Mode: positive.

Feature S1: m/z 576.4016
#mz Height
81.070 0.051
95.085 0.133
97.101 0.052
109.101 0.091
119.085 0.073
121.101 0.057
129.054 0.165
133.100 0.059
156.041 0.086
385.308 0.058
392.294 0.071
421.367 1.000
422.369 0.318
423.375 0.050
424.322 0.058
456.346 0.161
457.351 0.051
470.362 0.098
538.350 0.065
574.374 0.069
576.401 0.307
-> Ion formula probably C30H59NO7P+. It comes off at 874 s.
Peak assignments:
576.401: C30H59NO7P+ precursor
424.322: C28H42NO2+
421.367: C27H49O3+
392.294: C20H43NO4P+
156.041: C3H11NO4P+
133.100: C10H13+
129.054: C6H9O3+
119.085: C9H11+
109.101: C8H13+
97.101: C7H13+
95.085: C7H11+
81.070: C6H9+
Candidates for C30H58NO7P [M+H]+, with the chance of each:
0.11 CCCCCCCC=CCC=CCCCCCCCCCCCC(=O)OCC(O)COP(=O)(O)OCCNC (in silico)
0.89 something else

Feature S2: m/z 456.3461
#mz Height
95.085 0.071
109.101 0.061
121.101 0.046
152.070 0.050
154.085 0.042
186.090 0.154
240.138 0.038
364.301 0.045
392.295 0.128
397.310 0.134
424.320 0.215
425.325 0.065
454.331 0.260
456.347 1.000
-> Ion formula probably C29H46NO3+. It comes off at 871 s.
Peak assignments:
456.347: C29H46NO3+ precursor
424.320: C28H42NO2+ (loss of CH4O)
397.310: C27H41O2+ (loss of C2H5NO)
392.295: C27H38NO+ (loss of C2H8O2)
364.301: C26H38N+ (loss of C3H8O3)
240.138: C16H18NO+
186.090: C12H12NO+
154.085: C8H12NO2+
152.070: C8H10NO2+
109.101: C8H13+
95.085: C7H11+

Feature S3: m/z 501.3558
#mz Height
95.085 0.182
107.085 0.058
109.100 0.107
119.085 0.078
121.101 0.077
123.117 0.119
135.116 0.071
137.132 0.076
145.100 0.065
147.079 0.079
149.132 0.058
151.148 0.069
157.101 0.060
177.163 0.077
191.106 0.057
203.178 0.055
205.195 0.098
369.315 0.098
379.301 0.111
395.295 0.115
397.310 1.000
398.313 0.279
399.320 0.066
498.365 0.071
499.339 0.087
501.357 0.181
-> [M+H]+ of C31H48O5; a weak lead is CCC1(C)CCCC2(C)C1CCC1(C)C2CC(OC(=O)CC(C)O)C2(C)C3=C(CCC12)C(C)OC3=O or something close to it. Class: Prenol lipids. It comes off at 865 s.
Peak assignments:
501.357: C31H49O5+ precursor
397.310: C27H41O2+
395.295: C27H39O2+
379.301: C27H39O+
369.315: C26H41O+
203.178: C15H23+
191.106: C12H15O2+
177.163: C13H21+
157.101: C12H13+
149.132: C11H17+
147.079: C10H11O+
145.100: C11H13+
119.085: C9H11+
109.100: C8H13+
107.085: C8H11+
95.085: C7H11+
Candidates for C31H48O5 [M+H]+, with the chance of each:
0.28 CCC1(C)CCCC2(C)C1CCC1(C)C2CC(OC(=O)CC(C)O)C2(C)C3=C(CCC12)C(C)OC3=O
0.72 something else

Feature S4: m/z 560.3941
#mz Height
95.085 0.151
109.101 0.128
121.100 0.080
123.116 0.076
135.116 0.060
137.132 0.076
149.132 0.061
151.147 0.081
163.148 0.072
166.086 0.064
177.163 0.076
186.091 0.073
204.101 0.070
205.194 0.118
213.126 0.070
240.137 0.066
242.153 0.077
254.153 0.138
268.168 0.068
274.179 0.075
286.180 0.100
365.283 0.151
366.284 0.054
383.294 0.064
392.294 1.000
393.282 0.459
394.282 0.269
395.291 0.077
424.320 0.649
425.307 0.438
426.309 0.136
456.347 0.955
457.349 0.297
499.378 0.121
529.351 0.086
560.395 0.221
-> C33H54NO6+; most likely C33H53NO6 as [M+H]+. No structure assigned. This scan alone may not settle the call. It comes off at 861 s.
Peak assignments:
560.395: C33H54NO6+ precursor
529.351: C32H49O6+ (loss of CH5N)
499.378: C32H51O4+ (loss of CH3NO2)
456.347: C29H46NO3+
424.320: C28H42NO2+
395.291: C27H39O2+
383.294: C26H39O2+
365.283: C26H37O+
286.180: C18H24NO2+
274.179: C17H24NO2+
268.168: C18H22NO+
254.153: C17H20NO+
242.153: C16H20NO+
240.137: C16H18NO+
213.126: C15H17O+
204.101: C12H14NO2+
186.091: C12H12NO+
177.163: C13H21+
166.086: C9H12NO2+
163.148: C12H19+
149.132: C11H17+
109.101: C8H13+
95.085: C7H11+

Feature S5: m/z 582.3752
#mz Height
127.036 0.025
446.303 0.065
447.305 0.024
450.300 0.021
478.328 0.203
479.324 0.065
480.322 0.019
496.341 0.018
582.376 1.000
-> C33H53NNaO6+; most likely C33H53NO6 as [M+Na]+. No structure assigned. It comes off at 870 s.
Peak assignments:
582.376: C33H53NNaO6+ precursor
450.300: C27H41NNaO3+
127.036: C4H8NaO3+

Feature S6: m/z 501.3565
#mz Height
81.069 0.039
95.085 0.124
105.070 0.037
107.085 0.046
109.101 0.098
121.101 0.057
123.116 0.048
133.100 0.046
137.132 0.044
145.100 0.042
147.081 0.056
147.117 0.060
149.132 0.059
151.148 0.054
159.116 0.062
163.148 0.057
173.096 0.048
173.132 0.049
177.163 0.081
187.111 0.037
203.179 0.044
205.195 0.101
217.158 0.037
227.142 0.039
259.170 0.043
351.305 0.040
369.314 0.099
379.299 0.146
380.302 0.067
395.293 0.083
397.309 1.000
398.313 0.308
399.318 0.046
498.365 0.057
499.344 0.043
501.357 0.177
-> [M+H]+ of C31H48O5; a weak lead is CCC1(C)CCCC2(C)C1CCC1(C)C2CC(OC(=O)CC(C)O)C2(C)C3=C(CCC12)C(C)OC3=O or something close to it. It comes off at 863 s.
Peak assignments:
501.357: C31H49O5+ precursor
397.309: C27H41O2+
395.293: C27H39O2+
379.299: C27H39O+
369.314: C26H41O+
351.305: C26H39+
259.170: C17H23O2+
203.179: C15H23+
177.163: C13H21+
173.132: C13H17+
173.096: C12H13O+
163.148: C12H19+
159.116: C12H15+
149.132: C11H17+
147.117: C11H15+
147.081: C10H11O+
145.100: C11H13+
133.100: C10H13+
109.101: C8H13+
107.085: C8H11+
95.085: C7H11+
Candidates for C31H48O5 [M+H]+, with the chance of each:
0.28 CCC1(C)CCCC2(C)C1CCC1(C)C2CC(OC(=O)CC(C)O)C2(C)C3=C(CCC12)C(C)OC3=O
0.72 something else

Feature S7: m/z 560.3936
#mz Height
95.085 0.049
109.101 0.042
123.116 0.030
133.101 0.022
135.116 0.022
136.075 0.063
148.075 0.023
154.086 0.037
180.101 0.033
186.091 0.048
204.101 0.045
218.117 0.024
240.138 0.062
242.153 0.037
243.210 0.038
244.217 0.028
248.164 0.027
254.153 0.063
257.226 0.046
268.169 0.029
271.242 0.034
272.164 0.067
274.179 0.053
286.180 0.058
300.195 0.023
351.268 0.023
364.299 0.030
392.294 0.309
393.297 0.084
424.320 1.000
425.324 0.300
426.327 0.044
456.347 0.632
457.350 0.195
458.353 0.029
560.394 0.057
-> C33H54NO6+; most likely C33H53NO6 as [M+H]+. No structure assigned. It comes off at 873 s.
Peak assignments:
560.394: C33H54NO6+ precursor
456.347: C29H46NO3+
424.320: C28H42NO2+
286.180: C18H24NO2+
274.179: C17H24NO2+
272.164: C17H22NO2+
257.226: C19H29+
254.153: C17H20NO+
240.138: C16H18NO+
204.101: C12H14NO2+
186.091: C12H12NO+
136.075: C8H10NO+
109.101: C8H13+
95.085: C7H11+

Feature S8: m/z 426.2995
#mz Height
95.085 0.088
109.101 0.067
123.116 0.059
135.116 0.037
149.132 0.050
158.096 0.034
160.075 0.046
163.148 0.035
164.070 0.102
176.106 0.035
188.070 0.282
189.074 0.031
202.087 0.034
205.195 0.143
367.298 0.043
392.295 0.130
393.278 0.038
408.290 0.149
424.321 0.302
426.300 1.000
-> C27H40NO3+; most likely C27H39NO3 as [M+H]+. No structure assigned. This scan alone may not settle the call. It comes off at 866 s.
Peak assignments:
426.300: C27H40NO3+ precursor
408.290: C27H38NO2+ (loss of H2O)
367.298: C26H39O+ (loss of CHNO2)
202.087: C12H12NO2+
188.070: C11H10NO2+
176.106: C11H14NO+
164.070: C9H10NO2+
163.148: C12H19+
160.075: C10H10NO+
158.096: C11H12N+
149.132: C11H17+
109.101: C8H13+
95.085: C7H11+
Candidates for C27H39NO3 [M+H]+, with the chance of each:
0.39 Spongidepsin, C#CCCCC1CC(C)CCC(C)CC(C)C(=O)N(C)C(Cc2ccccc2)C(=O)O1
0.61 something else

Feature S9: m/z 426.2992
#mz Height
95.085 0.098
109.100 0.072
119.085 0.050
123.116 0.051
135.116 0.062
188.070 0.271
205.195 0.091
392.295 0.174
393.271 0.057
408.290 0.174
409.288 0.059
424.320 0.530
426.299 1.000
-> Composition C27H40NO3+; not identified further. This scan alone may not settle the call. It comes off at 870 s.

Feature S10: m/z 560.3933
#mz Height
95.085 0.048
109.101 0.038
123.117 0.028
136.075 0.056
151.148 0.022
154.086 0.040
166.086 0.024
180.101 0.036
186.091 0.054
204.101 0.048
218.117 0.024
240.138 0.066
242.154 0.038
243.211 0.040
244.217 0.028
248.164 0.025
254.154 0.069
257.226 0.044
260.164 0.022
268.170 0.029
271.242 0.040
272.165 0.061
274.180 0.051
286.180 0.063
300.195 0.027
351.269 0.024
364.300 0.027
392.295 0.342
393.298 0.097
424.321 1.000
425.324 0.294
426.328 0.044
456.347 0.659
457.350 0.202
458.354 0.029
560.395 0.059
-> C33H54NO6+; most likely C33H53NO6 as [M+H]+. No structure assigned. It comes off at 875 s.
Peak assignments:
560.395: C33H54NO6+ precursor
456.347: C29H46NO3+
424.321: C28H42NO2+
286.180: C18H24NO2+
274.180: C17H24NO2+
272.165: C17H22NO2+
271.242: C20H31+
257.226: C19H29+
254.154: C17H20NO+
243.211: C18H27+
240.138: C16H18NO+
204.101: C12H14NO2+
186.091: C12H12NO+
136.075: C8H10NO+
95.085: C7H11+

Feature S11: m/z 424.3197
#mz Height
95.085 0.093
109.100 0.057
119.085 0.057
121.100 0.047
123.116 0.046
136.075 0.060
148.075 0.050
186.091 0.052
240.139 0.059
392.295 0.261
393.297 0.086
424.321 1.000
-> Losses from the precursor: CH4O to 392.295. Low-mass fragments fit 119.085 C9H11+, 95.085 C7H11+. It comes off at 875 s.

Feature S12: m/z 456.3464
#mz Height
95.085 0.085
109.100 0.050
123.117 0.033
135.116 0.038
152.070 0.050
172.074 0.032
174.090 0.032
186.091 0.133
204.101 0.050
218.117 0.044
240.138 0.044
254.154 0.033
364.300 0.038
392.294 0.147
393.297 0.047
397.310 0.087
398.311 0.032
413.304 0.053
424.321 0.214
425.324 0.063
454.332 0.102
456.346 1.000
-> Ion formula probably C29H46NO3+. It comes off at 873 s.
Peak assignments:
456.346: C29H46NO3+ precursor
424.321: C28H42NO2+ (loss of CH4O)
413.304: C27H41O3+ (loss of C2H5N)
397.310: C27H41O2+ (loss of C2H5NO)
392.294: C27H38NO+ (loss of C2H8O2)
364.300: C26H38N+ (loss of C3H8O3)
254.154: C17H20NO+
240.138: C16H18NO+
218.117: C13H16NO2+
204.101: C12H14NO2+
186.091: C12H12NO+
174.090: C11H12NO+
172.074: C11H10NO+
152.070: C8H10NO2+
109.100: C8H13+
95.085: C7H11+

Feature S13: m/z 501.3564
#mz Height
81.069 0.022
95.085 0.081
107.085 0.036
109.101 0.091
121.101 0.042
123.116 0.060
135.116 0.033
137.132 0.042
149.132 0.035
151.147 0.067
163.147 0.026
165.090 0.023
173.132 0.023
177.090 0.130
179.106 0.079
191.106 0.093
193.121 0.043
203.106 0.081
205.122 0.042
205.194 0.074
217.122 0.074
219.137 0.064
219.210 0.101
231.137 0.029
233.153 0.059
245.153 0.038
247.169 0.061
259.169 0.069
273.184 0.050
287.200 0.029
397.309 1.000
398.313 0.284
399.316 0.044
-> [M+H]+ of C31H48O5; a weak lead is CCC1(C)CCCC2(C)C1CCC1(C)C2CC(OC(=O)CC(C)O)C2(C)C3=C(CCC12)C(C)OC3=O or something close to it. Class: Prenol lipids. It comes off at 885 s.
Peak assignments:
397.309: C27H41O2+
273.184: C18H25O2+
259.169: C17H23O2+
247.169: C16H23O2+
233.153: C15H21O2+
219.210: C16H27+
219.137: C14H19O2+
217.122: C14H17O2+
205.122: C13H17O2+
203.106: C13H15O2+
193.121: C12H17O2+
191.106: C12H15O2+
179.106: C11H15O2+
177.090: C11H13O2+
109.101: C8H13+
95.085: C7H11+
Candidates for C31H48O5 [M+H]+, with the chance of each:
0.29 CCC1(C)CCCC2(C)C1CCC1(C)C2CC(OC(=O)CC(C)O)C2(C)C3=C(CCC12)C(C)OC3=O
0.71 something else

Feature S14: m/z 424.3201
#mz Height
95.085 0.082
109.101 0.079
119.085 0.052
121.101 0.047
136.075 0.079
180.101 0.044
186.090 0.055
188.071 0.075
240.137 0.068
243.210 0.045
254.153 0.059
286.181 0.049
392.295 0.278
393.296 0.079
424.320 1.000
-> Formula candidates: C28H42NO2+ (93% of fragment height). Assuming C28H42NO2+: fragment formulas: 392.295 C27H38NO+, 286.181 C18H24NO2+, 254.153 C17H20NO+, 243.210 C18H27+, 240.137 C16H18NO+, 188.071 C11H10NO2+, 186.090 C12H12NO+, 180.101 C10H14NO2+, 136.075 C8H10NO+, 119.085 C9H11+, 109.101 C8H13+, 95.085 C7H11+. Losses from the precursor: CH4O to 392.295. It comes off at 872 s.

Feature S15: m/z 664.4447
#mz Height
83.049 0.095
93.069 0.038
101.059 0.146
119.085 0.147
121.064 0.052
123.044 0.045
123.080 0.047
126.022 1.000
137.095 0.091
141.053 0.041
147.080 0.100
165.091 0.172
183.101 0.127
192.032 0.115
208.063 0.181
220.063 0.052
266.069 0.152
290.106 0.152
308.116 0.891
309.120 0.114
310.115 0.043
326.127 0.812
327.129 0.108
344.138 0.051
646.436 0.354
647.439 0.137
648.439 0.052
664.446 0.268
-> Formula candidates: C34H66NO9S+ (100% of fragment height). Losses from the precursor: H2O to 646.436. Low-mass fragments fit 119.085 C9H11+. It comes off at 867 s.

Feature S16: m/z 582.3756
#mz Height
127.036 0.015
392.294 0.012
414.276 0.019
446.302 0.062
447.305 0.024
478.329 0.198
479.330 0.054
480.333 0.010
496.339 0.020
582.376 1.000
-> C33H53NNaO6+; most likely C33H53NO6 as [M+Na]+. No structure assigned. Class: Steroids and steroid derivatives. It comes off at 873 s.
Peak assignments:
582.376: C33H53NNaO6+ precursor
127.036: C4H8NaO3+

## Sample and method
Sample origin: Mycale (sponge)
Preparation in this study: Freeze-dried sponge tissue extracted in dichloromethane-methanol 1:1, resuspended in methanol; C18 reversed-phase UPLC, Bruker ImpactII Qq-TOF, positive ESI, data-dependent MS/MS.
This injection: extract: dichloromethane-methanol (1:1); method: C18 reversed phase, positive ESI, Bruker ImpactII Qq-TOF; setting: Solomon Islands; material: frozen sponge tissue
Dataset: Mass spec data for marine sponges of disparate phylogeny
